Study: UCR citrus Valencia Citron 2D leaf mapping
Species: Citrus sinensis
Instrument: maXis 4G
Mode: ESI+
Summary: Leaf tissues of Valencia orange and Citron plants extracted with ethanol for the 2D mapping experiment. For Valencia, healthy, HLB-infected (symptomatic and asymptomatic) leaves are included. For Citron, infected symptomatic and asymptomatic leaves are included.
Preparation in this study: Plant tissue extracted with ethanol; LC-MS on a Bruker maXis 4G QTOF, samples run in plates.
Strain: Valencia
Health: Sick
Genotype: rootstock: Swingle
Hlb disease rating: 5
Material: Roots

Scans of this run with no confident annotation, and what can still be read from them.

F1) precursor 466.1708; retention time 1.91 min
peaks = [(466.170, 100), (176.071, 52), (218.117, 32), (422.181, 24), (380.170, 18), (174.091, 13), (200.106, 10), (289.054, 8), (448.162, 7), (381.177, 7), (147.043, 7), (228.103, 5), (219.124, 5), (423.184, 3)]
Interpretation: Tentative composition C22H28NO10+. Another ion of the same compound would help confirm this.
Peaks: 147.043 C9H7O2+; 174.091 C11H12NO+; 176.071 C10H10NO2+; 200.106 C13H14NO+; 218.117 C13H16NO2+; 228.103 C14H14NO2+; 289.054 C11H13O9+; 380.170 C19H26NO7+ loss of C3H2O3; 422.181 C21H28NO8+ loss of CO2; 448.162 C22H26NO9+ loss of H2O; 466.170 C22H28NO10+ precursor

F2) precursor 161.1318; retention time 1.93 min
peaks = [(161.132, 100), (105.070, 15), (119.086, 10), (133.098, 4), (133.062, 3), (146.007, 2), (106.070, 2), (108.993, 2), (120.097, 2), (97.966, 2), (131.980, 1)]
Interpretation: Composition C12H17+; not identified further. This scan alone may not settle the call.
Peaks: 105.070 C8H9+ loss of C4H8; 119.086 C9H11+ loss of C3H6; 161.132 C12H17+ precursor

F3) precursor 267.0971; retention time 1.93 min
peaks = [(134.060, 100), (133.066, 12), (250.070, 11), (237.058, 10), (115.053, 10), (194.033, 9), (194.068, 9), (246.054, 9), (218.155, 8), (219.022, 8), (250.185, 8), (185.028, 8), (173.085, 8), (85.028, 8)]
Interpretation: Likely formula C12H14N2O5 ([M+H]+, ion C12H15N2O5+). This scan alone may not settle the call.
Peaks: 85.028 C4H5O2+; 115.053 C9H7+; 134.060 C8H8NO+; 250.070 C12H12NO5+ loss of NH3

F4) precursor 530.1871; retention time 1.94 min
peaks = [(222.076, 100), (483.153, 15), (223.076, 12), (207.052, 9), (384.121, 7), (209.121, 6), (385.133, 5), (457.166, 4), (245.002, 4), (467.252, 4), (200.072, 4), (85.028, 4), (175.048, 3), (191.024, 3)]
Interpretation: Likely formula C23H31NO13 ([M+H]+, ion C23H32NO13+). This scan alone may not settle the call.
Peaks: 222.076 C11H12NO4+; 223.076 C15H11O2+; 385.133 C14H25O12+; 457.166 C21H29O11+ loss of C2H3NO2

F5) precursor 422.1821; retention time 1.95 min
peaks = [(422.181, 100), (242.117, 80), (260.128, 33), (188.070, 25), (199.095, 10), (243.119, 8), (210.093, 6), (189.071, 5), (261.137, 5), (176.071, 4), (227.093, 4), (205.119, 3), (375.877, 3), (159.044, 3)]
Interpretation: Likely formula C21H27NO8 ([M+H]+, ion C21H28NO8+). Likely class: Quinolines and derivatives.
Peaks: 176.071 C10H10NO2+; 188.070 C11H10NO2+; 199.095 C10H15O4+; 242.117 C15H16NO2+; 260.128 C15H18NO3+; 422.181 C21H28NO8+ precursor
Possible structures for C21H27NO8 [M+H]+ (probability): COc1c2c(nc3ccccc13)OC(C)(C)C(OC1OC(CO)C(O)C(O)C1O)C2 (in silico): 0.12; none of these: 0.88

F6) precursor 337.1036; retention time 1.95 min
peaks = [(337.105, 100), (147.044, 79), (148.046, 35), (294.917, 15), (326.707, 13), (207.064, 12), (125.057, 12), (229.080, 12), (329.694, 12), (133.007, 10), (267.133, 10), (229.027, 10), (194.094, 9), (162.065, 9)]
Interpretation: Tentative composition C18H18NaO5+. This scan alone may not settle the call.

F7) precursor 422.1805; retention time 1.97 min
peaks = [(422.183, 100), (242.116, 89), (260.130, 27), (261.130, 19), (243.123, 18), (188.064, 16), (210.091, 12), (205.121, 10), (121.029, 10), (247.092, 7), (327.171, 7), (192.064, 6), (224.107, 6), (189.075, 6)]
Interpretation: Tentative composition C21H28NO8+. This scan alone may not settle the call.
Peaks: 121.029 C7H5O2+; 189.075 C8H13O5+; 192.064 C10H10NO3+; 205.121 C13H17O2+; 210.091 C14H12NO+; 224.107 C15H14NO+; 242.116 C15H16NO2+; 243.123 C12H19O5+; 261.130 C12H21O6+; 422.183 C21H28NO8+ precursor

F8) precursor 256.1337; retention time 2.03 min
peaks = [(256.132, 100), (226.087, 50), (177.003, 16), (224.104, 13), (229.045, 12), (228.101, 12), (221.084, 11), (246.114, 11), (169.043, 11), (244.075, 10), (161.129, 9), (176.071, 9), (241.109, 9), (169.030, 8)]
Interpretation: Tentative composition C16H18NO2+.

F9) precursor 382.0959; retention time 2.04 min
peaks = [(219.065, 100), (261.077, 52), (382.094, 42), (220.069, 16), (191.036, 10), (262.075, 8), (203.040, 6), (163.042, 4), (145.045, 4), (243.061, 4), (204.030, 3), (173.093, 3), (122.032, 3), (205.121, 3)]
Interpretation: Tentative composition C17H20NO7S+.
Peaks: 163.042 C6H11O3S+; 191.036 C7H11O4S+; 261.077 C11H17O5S+; 262.075 C10H16NO5S+; 382.094 C17H20NO7S+ precursor

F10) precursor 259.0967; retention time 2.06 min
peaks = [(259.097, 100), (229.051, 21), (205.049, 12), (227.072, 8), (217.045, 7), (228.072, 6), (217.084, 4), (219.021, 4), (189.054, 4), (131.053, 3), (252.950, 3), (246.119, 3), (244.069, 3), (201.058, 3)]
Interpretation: Tentative composition C15H15O4+.

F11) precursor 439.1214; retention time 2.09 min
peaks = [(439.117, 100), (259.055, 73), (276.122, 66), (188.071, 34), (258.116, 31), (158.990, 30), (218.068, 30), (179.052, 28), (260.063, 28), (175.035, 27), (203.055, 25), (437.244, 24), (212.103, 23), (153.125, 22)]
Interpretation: Tentative composition C18H24NaO11+.
Peaks: 158.990 C3H4NaO6+; 175.035 C8H8NaO3+; 203.055 C8H11O6+; 259.055 C12H12NaO5+; 439.117 C18H24NaO11+ precursor

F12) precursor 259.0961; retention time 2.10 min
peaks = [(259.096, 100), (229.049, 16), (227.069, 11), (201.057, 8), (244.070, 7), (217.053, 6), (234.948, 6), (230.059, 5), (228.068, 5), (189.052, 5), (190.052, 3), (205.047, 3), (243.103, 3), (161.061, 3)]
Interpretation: Neutral losses: CH4O to 227.069.

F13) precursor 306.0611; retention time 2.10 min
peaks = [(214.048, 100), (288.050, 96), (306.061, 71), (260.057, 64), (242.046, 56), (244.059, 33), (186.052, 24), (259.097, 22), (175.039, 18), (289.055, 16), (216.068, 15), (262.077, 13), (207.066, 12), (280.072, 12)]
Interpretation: Likely formula C14H11NO7 ([M+H]+, ion C14H12NO7+).
Peaks: 175.039 C10H7O3+; 214.048 C12H8NO3+ loss of C2H4O4; 242.046 C13H8NO4+ loss of CH2O2 + H2O; 244.059 C13H10NO4+ loss of CH2O3; 288.050 C14H10NO6+ loss of H2O; 306.061 C14H12NO7+ precursor
Possible structures for C14H11NO7 [M+H]+ (probability): 2-[(8-methoxy-2-oxochromen-3-yl)amino]but-2-enedioic acid, COc1cccc2cc(NC(=CC(=O)O)C(=O)O)c(=O)oc12: 0.08; 2-[(6-methoxy-2-oxochromen-3-yl)amino]but-2-enedioic acid, COc1ccc2oc(=O)c(NC(=CC(=O)O)C(=O)O)cc2c1: 0.03; none of these: 0.89

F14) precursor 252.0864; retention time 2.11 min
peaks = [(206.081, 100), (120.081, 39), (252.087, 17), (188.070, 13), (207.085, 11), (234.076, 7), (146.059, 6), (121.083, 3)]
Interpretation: Likely n-carboxyacetyl-d-phenylalanine, O=C(O)CC(=O)NC(Cc1ccccc1)C(=O)O (C12H13NO5, [M+H]+).
Peaks: 120.081 C8H10N+ phenylalanine immonium; 146.059 C9H8NO+; 188.070 C11H10NO2+ loss of CH2O2 + H2O; 206.081 C11H12NO3+ loss of CH2O2; 234.076 C12H12NO4+ loss of H2O; 252.087 C12H14NO5+ precursor
Possible structures for C12H13NO5 [M+H]+ (probability): n-carboxyacetyl-d-phenylalanine, O=C(O)CC(=O)NC(Cc1ccccc1)C(=O)O: 0.74; none of these: 0.26

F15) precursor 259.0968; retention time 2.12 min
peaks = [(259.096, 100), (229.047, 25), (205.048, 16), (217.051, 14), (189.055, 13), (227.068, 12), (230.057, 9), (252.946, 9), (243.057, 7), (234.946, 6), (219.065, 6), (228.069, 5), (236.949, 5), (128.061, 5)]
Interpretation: Composition C15H15O4+; not identified further.

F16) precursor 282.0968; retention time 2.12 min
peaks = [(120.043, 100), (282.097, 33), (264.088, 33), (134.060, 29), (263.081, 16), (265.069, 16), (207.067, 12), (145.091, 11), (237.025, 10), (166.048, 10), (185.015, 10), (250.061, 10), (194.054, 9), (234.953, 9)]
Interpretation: Likely formula C13H17NO7 ([M+H-H2O]+, ion C13H16NO6+). This scan alone may not settle the call.
Peaks: 120.043 C7H6NO+; 134.060 C8H8NO+; 166.048 C8H8NO3+; 264.088 C13H14NO5+ loss of H2O; 265.069 C13H13O6+ loss of NH3; 282.097 C13H16NO6+ precursor
Possible structures for C13H17NO7 [M+H-H2O]+ (probability): Nc1ccc(C(=O)OCC2OC(O)C(O)C(O)C2O)cc1 (in silico): 0.12; anthraniloyl-O-glucose, Nc1ccccc1C(=O)OC1OC(CO)C(O)C(O)C1O: 0.05; Nc1ccccc1C(=O)OCC1OC(O)C(O)C(O)C1O (in silico): 0.04; Nc1ccc(C(=O)OCC(O)C(O)C(O)C(O)C=O)cc1 (in silico): 0.03; none of these: 0.76

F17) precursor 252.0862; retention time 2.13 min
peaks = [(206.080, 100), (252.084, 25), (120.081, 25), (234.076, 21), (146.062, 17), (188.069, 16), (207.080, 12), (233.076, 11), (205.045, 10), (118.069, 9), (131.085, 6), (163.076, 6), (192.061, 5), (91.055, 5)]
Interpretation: Likely formula C12H13NO5 ([M+H]+, ion C12H14NO5+).
Peaks: 91.055 C7H7+; 120.081 C8H10N+; 131.085 C10H11+; 163.076 C10H11O2+ loss of C2H3NO3; 188.069 C11H10NO2+ loss of CH2O2 + H2O; 206.080 C11H12NO3+ loss of CH2O2; 234.076 C12H12NO4+ loss of H2O; 252.084 C12H14NO5+ precursor

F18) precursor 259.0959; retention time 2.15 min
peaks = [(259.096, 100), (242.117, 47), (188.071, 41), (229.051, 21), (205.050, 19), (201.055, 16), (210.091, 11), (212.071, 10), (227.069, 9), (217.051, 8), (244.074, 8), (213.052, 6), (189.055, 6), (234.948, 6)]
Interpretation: Likely formula C15H14O4 ([M+H]+, ion C15H15O4+).

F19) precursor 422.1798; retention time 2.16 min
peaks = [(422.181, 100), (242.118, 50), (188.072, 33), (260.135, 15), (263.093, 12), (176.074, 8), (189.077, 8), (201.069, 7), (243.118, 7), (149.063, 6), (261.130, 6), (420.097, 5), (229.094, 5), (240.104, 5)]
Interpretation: Composition C21H28NO8+; not identified further. This scan alone may not settle the call.

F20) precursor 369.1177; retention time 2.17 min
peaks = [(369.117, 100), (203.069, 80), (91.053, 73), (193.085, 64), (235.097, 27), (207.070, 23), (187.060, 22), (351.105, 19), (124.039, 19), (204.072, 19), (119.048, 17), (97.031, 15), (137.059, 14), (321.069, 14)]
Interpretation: Tentative composition C17H21O9+.
Peaks: 91.053 C7H7+; 119.048 C8H7O+; 137.059 C8H9O2+; 187.060 C8H11O5+; 193.085 C11H13O3+; 203.069 C12H11O3+; 235.097 C13H15O4+; 351.105 C17H19O8+ loss of H2O; 369.117 C17H21O9+ precursor
Possible structures for C17H20O9 [M+H]+ (probability): CC(=O)OCC1OC(OC(=O)C=Cc2cccc(O)c2)C(O)C(O)C1O: 0.13; none of these: 0.87

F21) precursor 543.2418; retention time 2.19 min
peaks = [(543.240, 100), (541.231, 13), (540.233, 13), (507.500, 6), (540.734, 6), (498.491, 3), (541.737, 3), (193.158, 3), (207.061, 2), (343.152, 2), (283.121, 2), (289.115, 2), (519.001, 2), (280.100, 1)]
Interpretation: Tentative composition C24H40NaO12+. This scan alone may not settle the call.

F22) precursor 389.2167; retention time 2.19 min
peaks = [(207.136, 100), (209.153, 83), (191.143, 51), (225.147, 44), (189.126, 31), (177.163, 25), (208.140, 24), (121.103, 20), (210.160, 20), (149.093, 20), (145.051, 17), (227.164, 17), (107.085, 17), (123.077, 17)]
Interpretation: Tentative composition C19H33O8+.
Peaks: 107.085 C8H11+; 177.163 C13H21+; 189.126 C13H17O+; 191.143 C13H19O+; 207.136 C13H19O2+; 209.153 C13H21O2+; 225.147 C13H21O3+; 227.164 C13H23O3+
Possible structures for C19H32O8 [M+H]+ (probability): CC(=O)CCC1=C(C)C(OC2OC(CO)C(O)C(O)C2O)C(O)CC1(C)C: 0.08; 5a,6a-Epoxy-7E-megastigmene-3a,9e-diol 3-glucoside, CC(O)C=CC12OC1(C)CC(OC1OC(CO)C(O)C(O)C1O)CC2(C)C: 0.03; 9,13-Dihydroxy-4-megastigmen-3-one 9-glucoside, CC(CCC1C(CO)=CC(=O)CC1(C)C)OC1OC(CO)C(O)C(O)C1O: 0.03; none of these: 0.86

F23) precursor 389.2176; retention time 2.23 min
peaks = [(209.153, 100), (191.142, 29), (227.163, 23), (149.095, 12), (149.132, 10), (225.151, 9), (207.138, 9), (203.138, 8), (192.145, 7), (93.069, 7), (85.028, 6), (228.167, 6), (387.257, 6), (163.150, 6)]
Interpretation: Likely formula C19H32O8 ([M+H]+, ion C19H33O8+).
Peaks: 85.028 C4H5O2+; 93.069 C7H9+; 149.095 C10H13O+; 149.132 C11H17+; 191.142 C13H19O+; 207.138 C13H19O2+; 209.153 C13H21O2+; 227.163 C13H23O3+
Possible structures for C19H32O8 [M+H]+ (probability): icariside B5, CC1=CC(=O)CC(C)(C)C1(O)CCC(C)OC1OC(CO)C(O)C(O)C1O: 0.12; Dihydroroseoside, CC(C=CC1(O)C(C)CC(=O)CC1(C)C)OC1OC(CO)C(O)C(O)C1O: 0.03; none of these: 0.85

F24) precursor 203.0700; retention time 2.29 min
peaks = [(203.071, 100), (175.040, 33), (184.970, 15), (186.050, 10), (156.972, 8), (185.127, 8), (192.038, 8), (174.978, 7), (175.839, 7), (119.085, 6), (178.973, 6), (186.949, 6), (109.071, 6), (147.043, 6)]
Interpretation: Composition C12H11O3+; not identified further. This scan alone may not settle the call.

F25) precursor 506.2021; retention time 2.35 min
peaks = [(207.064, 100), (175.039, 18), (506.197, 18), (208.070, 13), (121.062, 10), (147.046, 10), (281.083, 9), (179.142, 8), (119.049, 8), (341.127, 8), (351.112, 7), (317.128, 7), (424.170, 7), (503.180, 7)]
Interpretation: Tentative composition C25H32NO10+. This scan alone may not settle the call.
Peaks: 119.049 C8H7O+; 175.039 C10H7O3+; 179.142 C12H19O+; 207.064 C11H11O4+; 281.083 C10H17O9+; 506.197 C25H32NO10+ precursor

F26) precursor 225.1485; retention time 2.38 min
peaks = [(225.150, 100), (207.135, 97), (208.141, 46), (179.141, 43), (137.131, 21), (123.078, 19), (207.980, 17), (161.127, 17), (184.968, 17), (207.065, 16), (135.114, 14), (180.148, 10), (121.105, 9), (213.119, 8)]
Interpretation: Composition C13H21O3+; not identified further. This scan alone may not settle the call.

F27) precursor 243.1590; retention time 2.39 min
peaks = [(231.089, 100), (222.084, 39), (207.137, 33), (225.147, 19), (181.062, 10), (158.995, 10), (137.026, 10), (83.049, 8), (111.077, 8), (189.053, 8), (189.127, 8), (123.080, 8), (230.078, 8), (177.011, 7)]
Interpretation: Tentative composition C13H23O4+. Some main peaks are unassigned, so the spectrum may be mixed.

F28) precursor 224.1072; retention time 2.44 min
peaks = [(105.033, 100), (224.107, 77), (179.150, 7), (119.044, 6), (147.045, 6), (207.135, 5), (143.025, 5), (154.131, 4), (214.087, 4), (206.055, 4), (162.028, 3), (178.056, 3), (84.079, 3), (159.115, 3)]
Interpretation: Composition C15H14NO+; not identified further. This scan alone may not settle the call.
Peaks: 105.033 C7H5O+; 224.107 C15H14NO+ precursor

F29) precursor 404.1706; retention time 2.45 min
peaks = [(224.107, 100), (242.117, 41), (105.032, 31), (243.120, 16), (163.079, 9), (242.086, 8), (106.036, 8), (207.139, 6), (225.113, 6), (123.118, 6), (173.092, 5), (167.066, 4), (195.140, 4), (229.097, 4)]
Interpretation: Tentatively O=C(NCC(OC1OC(CO)C(O)C(O)C1O)c1ccccc1)c1ccccc1 or a related isomer (C21H25NO7, [M+H]+).
Peaks: 105.032 C7H5O+; 207.139 C13H19O2+; 224.107 C15H14NO+; 242.117 C15H16NO2+
Possible structures for C21H25NO7 [M+H]+ (probability): O=C(NCC(OC1OC(CO)C(O)C(O)C1O)c1ccccc1)c1ccccc1: 0.65; none of these: 0.35
